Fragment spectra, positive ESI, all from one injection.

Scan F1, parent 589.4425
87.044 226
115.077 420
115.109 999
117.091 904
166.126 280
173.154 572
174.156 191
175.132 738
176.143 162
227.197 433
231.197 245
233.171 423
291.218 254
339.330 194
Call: Ion formula probably C36H61O6+. A better scan would help confirm this. RT = 521 s

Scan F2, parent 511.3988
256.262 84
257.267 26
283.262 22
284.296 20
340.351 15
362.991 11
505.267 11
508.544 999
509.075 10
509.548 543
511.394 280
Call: Ion formula probably C28H56NaO6+. A better scan would help confirm this. Much of the strong signal is not assigned to this ion. RT = 521 s

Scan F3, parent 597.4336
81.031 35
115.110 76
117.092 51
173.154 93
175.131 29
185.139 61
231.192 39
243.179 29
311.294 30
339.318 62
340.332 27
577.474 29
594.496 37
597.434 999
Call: Ion formula probably C32H62NaO8+. This ion alone may not settle the call. RT = 521 s

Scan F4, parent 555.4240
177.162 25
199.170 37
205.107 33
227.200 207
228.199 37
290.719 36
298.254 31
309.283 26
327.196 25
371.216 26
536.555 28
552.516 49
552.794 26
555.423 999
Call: Ion formula C30H60NaO7+; adduct and structure open. A better scan would help confirm this. RT = 522 s

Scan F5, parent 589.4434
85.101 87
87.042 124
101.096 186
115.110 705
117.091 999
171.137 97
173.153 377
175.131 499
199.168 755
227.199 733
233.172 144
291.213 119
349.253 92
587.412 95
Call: Ion formula probably C36H61O6+. A better scan would help confirm this. Estimated probability 0.77. RT = 522 s.
Annotated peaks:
  m/z 85.101 C6H13+
  m/z 101.096 C6H13O+
  m/z 117.091 C6H13O2+
  m/z 171.137 C10H19O2+
  m/z 173.153 C10H21O2+
  m/z 199.168 C12H23O2+
  m/z 227.199 C14H27O2+

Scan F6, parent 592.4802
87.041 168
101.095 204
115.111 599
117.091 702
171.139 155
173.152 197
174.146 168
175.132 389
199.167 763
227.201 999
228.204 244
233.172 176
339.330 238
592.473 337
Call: Ion formula probably C32H66NO8+. A better scan would help confirm this. Estimated probability 0.80. RT = 522 s.
Annotated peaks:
  m/z 101.095 C6H13O+
  m/z 115.111 C7H15O+
  m/z 117.091 C6H13O2+
  m/z 175.132 C9H19O3+
  m/z 227.201 C14H27O2+
  m/z 592.473 C32H66NO8+ (precursor)

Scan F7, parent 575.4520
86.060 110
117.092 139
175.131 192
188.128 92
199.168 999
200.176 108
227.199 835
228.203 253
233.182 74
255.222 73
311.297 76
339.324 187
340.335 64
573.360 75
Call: Ion formula C32H63O8+; adduct and structure open. A better scan would help confirm this. Estimated probability 0.92. RT = 523 s.
Ranked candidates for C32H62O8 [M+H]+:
  CCCCCCCCCCCC(=O)OCCOCCOCCOCCOCCOC(=O)CCCCCCCCC (0.10)
  not listed (0.90)
Annotated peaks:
  m/z 199.168 C12H23O2+
  m/z 227.199 C14H27O2+
  m/z 339.324 C22H43O2+

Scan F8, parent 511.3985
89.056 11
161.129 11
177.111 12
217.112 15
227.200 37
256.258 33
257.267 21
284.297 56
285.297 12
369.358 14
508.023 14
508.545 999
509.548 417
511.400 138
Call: Ion formula probably C28H56NaO6+. A better scan would help confirm this. Much of the strong signal is not assigned to this ion. RT = 523 s

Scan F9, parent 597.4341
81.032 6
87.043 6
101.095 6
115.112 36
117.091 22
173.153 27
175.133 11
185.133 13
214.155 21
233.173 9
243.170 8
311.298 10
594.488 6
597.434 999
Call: Ion formula probably C32H62NaO8+. This ion alone may not settle the call. Estimated probability 0.64. RT = 523 s.
Annotated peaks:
  m/z 87.043 C4H7O2+
  m/z 101.095 C6H13O+
  m/z 115.112 C7H15O+
  m/z 117.091 C6H13O2+
  m/z 173.153 C10H21O2+
  m/z 175.133 C9H19O3+
  m/z 185.133 C14H17+
  m/z 233.173 C12H25O4+
  m/z 597.434 C32H62NaO8+ (precursor)

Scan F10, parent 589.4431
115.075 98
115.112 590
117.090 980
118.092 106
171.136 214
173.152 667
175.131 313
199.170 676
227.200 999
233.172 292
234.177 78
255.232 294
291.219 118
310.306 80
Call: Ion formula probably C36H61O6+. A better scan would help confirm this. Estimated probability 0.78. RT = 523 s.
Annotated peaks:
  m/z 115.075 C6H11O2+
  m/z 115.112 C7H15O+
  m/z 117.090 C6H13O2+
  m/z 173.152 C10H21O2+
  m/z 175.131 C9H19O3+
  m/z 227.200 C14H27O2+
  m/z 255.232 C16H31O2+

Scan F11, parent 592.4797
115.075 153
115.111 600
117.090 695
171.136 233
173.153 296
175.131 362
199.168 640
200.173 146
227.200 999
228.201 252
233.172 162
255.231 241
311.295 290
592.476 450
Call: Ion formula probably C32H66NO8+. This ion alone may not settle the call. Estimated probability 0.62. RT = 523 s.
Annotated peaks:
  m/z 115.075 C6H11O2+
  m/z 115.111 C7H15O+
  m/z 117.090 C6H13O2+
  m/z 173.153 C10H21O2+
  m/z 175.131 C9H19O3+
  m/z 199.168 C12H23O2+
  m/z 227.200 C14H27O2+
  m/z 255.231 C16H31O2+
  m/z 311.295 C20H39O2+
  m/z 592.476 C32H66NO8+ (precursor)

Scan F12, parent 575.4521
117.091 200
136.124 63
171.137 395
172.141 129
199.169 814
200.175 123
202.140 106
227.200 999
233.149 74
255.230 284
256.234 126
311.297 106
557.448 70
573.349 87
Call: Tentatively CCCCCCCCCCCC(=O)OCCOCCOCCOCCOCCOC(=O)CCCCCCCCC or a related isomer (C32H62O8, [M+H]+). Estimated probability 0.65. RT = 523 s.
Ranked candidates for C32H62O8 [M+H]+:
  CCCCCCCCCCCC(=O)OCCOCCOCCOCCOCCOC(=O)CCCCCCCCC (0.65)
  not listed (0.35)
Annotated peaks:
  m/z 117.091 C6H13O2+
  m/z 171.137 C10H19O2+
  m/z 199.169 C12H23O2+
  m/z 227.200 C14H27O2+
  m/z 255.230 C16H31O2+

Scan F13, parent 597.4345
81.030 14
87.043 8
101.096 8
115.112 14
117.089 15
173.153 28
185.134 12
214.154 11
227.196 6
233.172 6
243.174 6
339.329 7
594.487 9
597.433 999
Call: Ion formula probably C32H62NaO8+. This ion alone may not settle the call. RT = 524 s

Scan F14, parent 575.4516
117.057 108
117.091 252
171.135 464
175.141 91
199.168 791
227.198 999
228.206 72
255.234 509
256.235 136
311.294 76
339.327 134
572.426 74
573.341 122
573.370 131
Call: Ion formula C32H63O8+; adduct and structure open. A better scan would help confirm this. RT = 524 s

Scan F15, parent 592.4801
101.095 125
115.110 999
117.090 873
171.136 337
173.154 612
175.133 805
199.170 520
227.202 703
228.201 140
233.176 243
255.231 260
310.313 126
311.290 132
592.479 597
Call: Ion formula probably C32H66NO8+. A better scan would help confirm this. Estimated probability 0.77. RT = 525 s.
Annotated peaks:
  m/z 101.095 C6H13O+
  m/z 117.090 C6H13O2+
  m/z 173.154 C10H21O2+
  m/z 175.133 C9H19O3+
  m/z 199.170 C12H23O2+
  m/z 233.176 C15H23NO+•
  m/z 255.231 C16H31O2+
  m/z 592.479 C32H66NO8+ (precursor)

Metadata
Species: Homo sapiens
Acquired on: maXis
Preparation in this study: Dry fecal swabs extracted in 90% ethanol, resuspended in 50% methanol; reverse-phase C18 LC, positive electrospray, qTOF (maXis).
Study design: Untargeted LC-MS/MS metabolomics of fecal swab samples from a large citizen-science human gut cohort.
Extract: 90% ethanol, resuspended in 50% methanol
Material: feces
Study: AmericanGut3K dataset
Tags: Fecal
